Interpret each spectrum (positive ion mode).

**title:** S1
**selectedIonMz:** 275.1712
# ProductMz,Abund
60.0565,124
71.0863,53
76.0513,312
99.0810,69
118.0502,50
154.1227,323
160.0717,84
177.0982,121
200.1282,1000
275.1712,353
Low-mass fragments fit 154.1227 C9H16NO+. Collision energy 27.5.

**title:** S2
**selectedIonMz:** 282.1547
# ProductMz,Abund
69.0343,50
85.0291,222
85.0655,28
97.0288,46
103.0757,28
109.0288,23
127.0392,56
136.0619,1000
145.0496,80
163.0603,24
C11H24NO7+; most likely C11H20O7 as [M+NH4]+. No structure assigned. Collision energy 27.5.

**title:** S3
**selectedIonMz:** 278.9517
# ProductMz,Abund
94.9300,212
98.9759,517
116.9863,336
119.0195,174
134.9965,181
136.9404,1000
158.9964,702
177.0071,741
Likely inorganic or metal-containing ion. Collision energy 27.5.

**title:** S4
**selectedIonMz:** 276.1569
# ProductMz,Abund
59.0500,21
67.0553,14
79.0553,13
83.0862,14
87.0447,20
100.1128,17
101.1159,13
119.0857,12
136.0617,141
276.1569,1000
Low-mass fragments fit 136.0617 C5H6N5+, 119.0857 C9H11+, 100.1128 C6H14N+, 87.0447 C4H7O2+, 83.0862 C6H11+. Collision energy 27.5.

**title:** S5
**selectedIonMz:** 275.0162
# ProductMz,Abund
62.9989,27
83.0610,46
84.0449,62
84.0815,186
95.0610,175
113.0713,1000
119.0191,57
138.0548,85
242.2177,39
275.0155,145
Low-mass fragments fit 84.0449 C4H6NO+. Candidate ion formulas, none certain: C9H11N2O4S2+ (score 0.21, explains 81%). Collision energy 27.5.

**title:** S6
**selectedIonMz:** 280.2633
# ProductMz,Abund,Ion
55.0552,442,C4H7+
67.0551,621,C5H7+
69.0707,805,C5H9+
81.0707,987,C6H9+
83.0863,615,C6H11+
95.0861,941,C7H11+
109.1016,690,C8H13+
245.2262,534,C18H29+ loss of H2O + NH3
263.2370,743,C18H31O+ loss of NH3
280.2634,1000,C18H34NO+ (precursor)
Tentatively the lipid FA 18:2 amide (C18H33NO, [M+H]+). Collision energy 27.5.

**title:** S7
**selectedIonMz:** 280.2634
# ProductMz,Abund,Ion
67.0551,577,C5H7+
69.0707,679,C5H9+
81.0706,1000,C6H9+
83.0863,536,C6H11+
95.0861,980,C7H11+
97.1018,366,C7H13+
109.1015,657,C8H13+
245.2261,419,C18H29+ loss of H2O + NH3
263.2368,646,C18H31O+ loss of NH3
280.2631,879,C18H34NO+ (precursor)
Tentatively the lipid FA 18:2 amide (C18H33NO, [M+H]+). Collision energy 27.5.

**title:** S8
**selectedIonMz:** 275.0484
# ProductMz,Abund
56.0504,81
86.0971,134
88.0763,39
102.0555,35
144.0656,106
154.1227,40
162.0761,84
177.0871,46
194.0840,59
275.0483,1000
Composition C13H11N2O3S+; not identified further. Collision energy 27.5.

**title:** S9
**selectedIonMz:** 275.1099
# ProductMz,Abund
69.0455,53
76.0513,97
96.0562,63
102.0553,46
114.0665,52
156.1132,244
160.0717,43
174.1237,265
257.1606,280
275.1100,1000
Low-mass fragments fit 156.1132 C7H14N3O+, 114.0665 C4H8N3O+, 102.0553 C4H8NO2+, 96.0562 C4H6N3+. Collision energy 27.5.

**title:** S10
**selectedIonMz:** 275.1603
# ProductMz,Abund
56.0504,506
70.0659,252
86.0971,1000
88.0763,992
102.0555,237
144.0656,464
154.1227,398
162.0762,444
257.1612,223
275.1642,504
Low-mass fragments fit 154.1227 C9H16NO+, 144.0656 C6H10NO3+, 102.0555 C4H8NO2+, 88.0763 C4H10NO+, 86.0971 C5H12N+. Collision energy 27.5.

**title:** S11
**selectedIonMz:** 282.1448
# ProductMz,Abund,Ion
100.0763,55,C5H10NO+
176.1075,37,
189.1023,39,
190.0863,115,C11H12NO2+ loss of C2H8N2O2
194.1177,218,C11H16NO2+ loss of C2H4N2O2
207.1129,108,C11H15N2O2+ loss of C2H5NO2
222.1125,1000,C12H16NO3+ loss of CH4N2O
233.0918,140,C12H13N2O3+ loss of CH7NO
250.1183,64,C12H16N3O3+ loss of CH4O
282.1443,75,C13H20N3O4+ (precursor)
Tentative composition C13H20N3O4+. Collision energy 27.5.

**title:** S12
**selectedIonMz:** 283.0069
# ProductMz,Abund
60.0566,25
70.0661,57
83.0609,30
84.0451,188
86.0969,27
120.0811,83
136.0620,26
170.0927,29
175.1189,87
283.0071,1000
Not annotated. Collision energy 27.5.

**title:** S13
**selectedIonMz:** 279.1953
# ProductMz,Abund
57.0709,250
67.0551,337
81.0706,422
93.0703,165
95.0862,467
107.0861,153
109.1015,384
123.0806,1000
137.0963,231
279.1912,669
Low-mass fragments fit 137.0963 C9H13O+, 123.0806 C8H11O+, 109.1015 C8H13+, 107.0861 C8H11+, 95.0862 C7H11+, 93.0703 C7H9+. Collision energy 27.5.

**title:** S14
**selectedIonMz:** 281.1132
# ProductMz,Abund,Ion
55.0552,33,
72.0816,367,C4H10N+
84.0814,14,
103.0547,20,
120.0810,1000,C8H10N+
121.0844,13,
136.0758,37,
165.0547,22,
182.0811,50,C9H12NO3+ loss of C4H5NO2
281.1138,54,C13H17N2O5+ (precursor)
Likely Asp-Phe, NC(CC(=O)O)C(=O)NC(Cc1ccccc1)C(=O)O or a close isomer (C13H16N2O5, [M+H]+). Likely class: Carboxylic acids and derivatives. Collision energy 27.5.
Possible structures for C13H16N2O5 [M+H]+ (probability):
Asp-Phe, NC(CC(=O)O)C(=O)NC(Cc1ccccc1)C(=O)O (81%)
something else (19%)

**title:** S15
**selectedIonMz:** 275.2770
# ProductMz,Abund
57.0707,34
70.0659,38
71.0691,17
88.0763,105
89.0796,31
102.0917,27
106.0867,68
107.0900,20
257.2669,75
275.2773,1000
Mass differences fit H2O to 257.2669. Collision energy 27.5.

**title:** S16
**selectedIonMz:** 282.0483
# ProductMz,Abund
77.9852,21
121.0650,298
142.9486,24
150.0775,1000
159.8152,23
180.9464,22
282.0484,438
Low-mass fragments fit 150.0775 C6H8N5+. Collision energy 27.5.

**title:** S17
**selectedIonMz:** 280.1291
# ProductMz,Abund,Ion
87.0559,157,C3H7N2O+
115.0505,81,C4H7N2O2+
120.0811,1000,C8H10N+
131.0496,19,
132.0807,15,
149.0597,26,
166.0863,459,C9H12NO2+
177.1023,133,C10H13N2O+
200.0709,20,
223.1078,75,C11H15N2O3+ loss of C2H3NO
Likely Gly-Gly-Phe, NCC(=O)NCC(=O)NC(Cc1ccccc1)C(=O)O or a close isomer (C13H17N3O4, [M+H]+). Collision energy 27.5.
Possible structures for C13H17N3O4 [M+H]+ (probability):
Gly-Gly-Phe, NCC(=O)NCC(=O)NC(Cc1ccccc1)C(=O)O (74%)
something else (26%)

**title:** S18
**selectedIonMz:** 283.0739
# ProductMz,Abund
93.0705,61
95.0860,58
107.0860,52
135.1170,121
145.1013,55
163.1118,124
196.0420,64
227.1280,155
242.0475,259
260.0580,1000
Low-mass fragments fit 163.1118 C11H15O+, 145.1013 C11H13+, 135.1170 C10H15+, 107.0860 C8H11+, 95.0860 C7H11+, 93.0705 C7H9+. Collision energy 27.5.

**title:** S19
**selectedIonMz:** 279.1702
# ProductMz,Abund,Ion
55.0552,72,C4H7+
72.0816,788,C4H10N+
86.0971,34,
120.0811,1000,C8H10N+
132.1018,64,C6H14NO2+
149.0236,26,
163.0755,26,
180.1020,553,C10H14NO2+ loss of C5H9NO
251.1062,28,
279.1705,108,C15H23N2O3+ (precursor)
[M+H]+ of C15H22N2O3; a weak lead is COC(=O)C(Cc1ccccc1)NC(=O)C(N)C(C)C or something close to it. Likely class: Carboxylic acids and derivatives. Collision energy 27.5.
Possible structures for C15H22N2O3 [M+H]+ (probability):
COC(=O)C(Cc1ccccc1)NC(=O)C(N)C(C)C (59%)
methyl 2-(2-aminopentanoylamino)-3-phenylpropanoate, CCCC(N)C(=O)NC(Cc1ccccc1)C(=O)OC (8%)
something else (33%)

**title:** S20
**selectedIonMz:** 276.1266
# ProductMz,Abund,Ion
55.0188,88,C3H3O+
55.0552,226,C4H7+
58.9960,45,C2H3S+
83.0863,162,C6H11+
86.9906,45,C3H3OS+
104.0170,179,C3H6NOS+
116.0168,379,C4H6NOS+
158.0271,1000,C6H8NO2S+
176.0376,300,C6H10NO3S+
276.1284,28,C12H22NO4S+ (precursor)
Tentative composition C12H22NO4S+. Collision energy 27.5.

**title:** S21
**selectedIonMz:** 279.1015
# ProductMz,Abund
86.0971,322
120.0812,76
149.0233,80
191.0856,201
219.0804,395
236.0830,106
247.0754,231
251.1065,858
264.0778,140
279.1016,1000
Mass differences fit CO to 251.1065, CH4O to 247.0754, C2H4O2 to 219.0804. Low-mass fragments fit 120.0812 C8H10N+, 86.0971 C5H12N+. Collision energy 27.5.

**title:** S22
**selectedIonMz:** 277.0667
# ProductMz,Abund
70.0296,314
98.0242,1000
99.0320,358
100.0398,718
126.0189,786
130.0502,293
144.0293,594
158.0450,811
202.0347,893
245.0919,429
Mass differences fit C2H5NO2 to 202.0347. Candidate ion formulas, none certain: C9H13N2O8+ (score 0.63, explains 73%). Top candidate: [M+H]+ of C9H12N2O8. Under C9H13N2O8+: fragment formulas: 202.0347 C7H8NO6+, 158.0450 C6H8NO4+, 144.0293 C5H6NO4+, 130.0502 C5H8NO3+, 126.0189 C5H4NO3+, 100.0398 C4H6NO2+, 98.0242 C4H4NO2+, 70.0296 C3H4NO+. Collision energy 27.5.

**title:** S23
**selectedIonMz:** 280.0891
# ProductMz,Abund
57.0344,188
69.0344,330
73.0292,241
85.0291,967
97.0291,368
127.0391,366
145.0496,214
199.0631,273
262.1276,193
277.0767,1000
Low-mass fragments fit 127.0391 C6H7O3+, 97.0291 C5H5O2+, 85.0291 C4H5O2+. Collision energy 27.5.

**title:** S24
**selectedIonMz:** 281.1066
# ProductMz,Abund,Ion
81.0454,89,C4H5N2+
82.0533,26,
120.0811,22,
122.0715,262,C6H8N3+
123.0793,1000,C6H9N3+•
136.0619,89,
136.0757,86,C8H10NO+
162.0409,64,
165.0772,84,C7H9N4O+
281.1065,767,C12H17N4O2S+ (precursor)
Tentatively Cc1ncc(Cn2c(C)c(CCO)sc2=O)c(N)n1 (C12H16N4O2S, [M+H]+). Collision energy 27.5.
Possible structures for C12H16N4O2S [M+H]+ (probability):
Cc1ncc(Cn2c(C)c(CCO)sc2=O)c(N)n1 (65%)
something else (35%)

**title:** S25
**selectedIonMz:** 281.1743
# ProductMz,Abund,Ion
67.0552,373,C5H7+
69.0343,509,C4H5O+
81.0706,666,C6H9+
93.0704,416,C7H9+
95.0861,452,C7H11+
107.0495,442,C7H7O+
107.0860,1000,C8H11+
135.0806,965,C9H11O+
135.1170,352,C10H15+
177.1273,363,C12H17O+
Tentative composition C16H25O4+. Collision energy 27.5.
Possible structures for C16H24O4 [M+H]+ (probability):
CC1CCCC=CC2CC(O)CC2C(O)C=CC(=O)O1 (12%)
something else (88%)

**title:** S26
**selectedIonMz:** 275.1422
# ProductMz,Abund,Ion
81.0705,233,C6H9+
100.1126,636,C6H14N+
105.0703,168,C8H9+
126.0551,428,C6H8NO2+
141.0733,240,C8H13S+
158.0271,234,C6H8NO2S+
158.0998,818,C8H16NS+
172.1331,221,C9H18NO2+
258.1158,362,C12H20NO3S+ loss of NH3
275.1424,1000,C12H23N2O3S+ (precursor)
C12H23N2O3S+; most likely C12H22N2O3S as [M+H]+. No structure assigned. Collision energy 27.5.

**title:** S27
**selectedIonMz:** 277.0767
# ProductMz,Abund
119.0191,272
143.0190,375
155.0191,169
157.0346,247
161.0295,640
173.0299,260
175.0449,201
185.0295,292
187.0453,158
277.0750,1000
Unassigned. Collision energy 27.5.

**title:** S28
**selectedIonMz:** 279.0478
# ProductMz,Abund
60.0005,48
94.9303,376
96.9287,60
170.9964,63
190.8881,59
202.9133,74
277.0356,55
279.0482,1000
Likely inorganic or metal-containing ion. Collision energy 27.5.

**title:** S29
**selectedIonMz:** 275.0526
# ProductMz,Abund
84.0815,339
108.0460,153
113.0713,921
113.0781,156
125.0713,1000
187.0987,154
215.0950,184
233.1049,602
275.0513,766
Low-mass fragments fit 125.0713 C6H9N2O+, 113.0713 C5H9N2O+. Collision energy 27.5.

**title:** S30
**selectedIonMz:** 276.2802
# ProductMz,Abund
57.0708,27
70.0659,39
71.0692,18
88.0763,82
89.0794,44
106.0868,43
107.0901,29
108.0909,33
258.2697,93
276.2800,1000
Mass differences fit H2O to 258.2697. Collision energy 27.5.

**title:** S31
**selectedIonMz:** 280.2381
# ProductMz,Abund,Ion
67.0549,29,
69.0707,227,C5H9+
81.0707,46,C6H9+
83.0498,171,C5H7O+
95.0862,51,C7H11+
109.1016,26,
152.1434,1000,C10H18N+
153.1274,360,C10H17O+
212.1758,223,C11H22N3O+ loss of C5H8
280.2382,817,C16H30N3O+ (precursor)
C16H30N3O+; most likely C16H29N3O as [M+H]+. No structure assigned. Likely class: Carboxylic acids and derivatives. Collision energy 27.5.

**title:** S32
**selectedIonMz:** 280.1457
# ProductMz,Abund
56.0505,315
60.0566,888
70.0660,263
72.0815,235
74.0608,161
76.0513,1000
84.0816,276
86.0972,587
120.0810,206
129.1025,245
Low-mass fragments fit 129.1025 C6H13N2O+, 120.0810 C8H10N+. Collision energy 27.5.

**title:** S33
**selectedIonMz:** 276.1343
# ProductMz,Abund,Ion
88.0399,94,C3H6NO2+
130.0654,179,C9H8N+
132.0809,374,C9H10N+
144.0809,525,C10H10N+
159.0918,1000,C10H11N2+
170.0602,224,C11H8NO+
211.9717,68,
229.9817,53,
259.1076,526,C14H15N2O3+ loss of NH3
276.1337,84,C14H18N3O3+ (precursor)
Likely tryptophylalanine, CC(NC(=O)C(N)Cc1c[nH]c2ccccc12)C(=O)O or a close isomer (C14H17N3O3, [M+H]+). Collision energy 27.5.
Possible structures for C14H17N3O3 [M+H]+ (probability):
tryptophylalanine, CC(NC(=O)C(N)Cc1c[nH]c2ccccc12)C(=O)O (74%)
something else (26%)

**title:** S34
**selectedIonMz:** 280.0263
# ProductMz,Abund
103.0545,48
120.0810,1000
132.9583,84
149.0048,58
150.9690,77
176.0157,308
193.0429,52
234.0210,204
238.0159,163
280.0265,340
Likely iron adduct ion: FeC11H14NO4+. Collision energy 27.5.

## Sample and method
Source given for the study: Astragalus membranaceus
Acquired on: Q Exactive
Data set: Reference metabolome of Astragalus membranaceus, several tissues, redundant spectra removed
